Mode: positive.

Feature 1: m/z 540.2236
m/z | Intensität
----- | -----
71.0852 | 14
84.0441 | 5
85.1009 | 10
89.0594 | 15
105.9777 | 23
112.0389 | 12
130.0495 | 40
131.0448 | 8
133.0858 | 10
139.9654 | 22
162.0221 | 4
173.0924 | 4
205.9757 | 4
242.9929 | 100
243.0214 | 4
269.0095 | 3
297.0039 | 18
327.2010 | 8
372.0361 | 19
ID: By mass alone: 133.0858 C6H13O3+, 130.0495 C5H8NO3+, 112.0389 C5H6NO2+, 89.0594 C4H9O2+, 85.1009 C6H13+, 84.0441 C4H6NO+, 71.0852 C5H11+. RT 8.9 min.

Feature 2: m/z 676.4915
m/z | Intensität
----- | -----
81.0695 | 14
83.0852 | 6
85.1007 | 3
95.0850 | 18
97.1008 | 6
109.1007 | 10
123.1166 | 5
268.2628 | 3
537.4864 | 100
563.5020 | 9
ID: A weak lead: PA 33:2, C36H67O8P, [M+NH4]+. RT 8.9 min.
Fragment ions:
- 537.4864 C34H65O4+ (C2H6NO4P lost)
- 123.1166 C9H15+
- 109.1007 C8H13+
- 97.1008 C7H13+
- 95.0850 C7H11+
- 83.0852 C6H11+
- 81.0695 C6H9+

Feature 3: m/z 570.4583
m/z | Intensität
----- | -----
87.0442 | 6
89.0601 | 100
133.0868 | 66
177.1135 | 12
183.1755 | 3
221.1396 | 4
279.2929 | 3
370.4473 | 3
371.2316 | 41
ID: Ion formula probably C29H64NO9+. This spectrum alone may not be enough to confirm it. RT 9.0 min.
Fragment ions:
- 133.0868 C6H13O3+
- 89.0601 C4H9O2+
- 87.0442 C4H7O2+

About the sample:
Species: Burkholderia
MS platform: Orbitrap ID-X
Extract: methanol pellet extraction
Medium: M9
Method: Orbitrap ID-X LC-MS/MS
Dataset: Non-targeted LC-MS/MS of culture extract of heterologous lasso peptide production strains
Keywords: Lasso Peptides, Heterologous Production, Natural Products
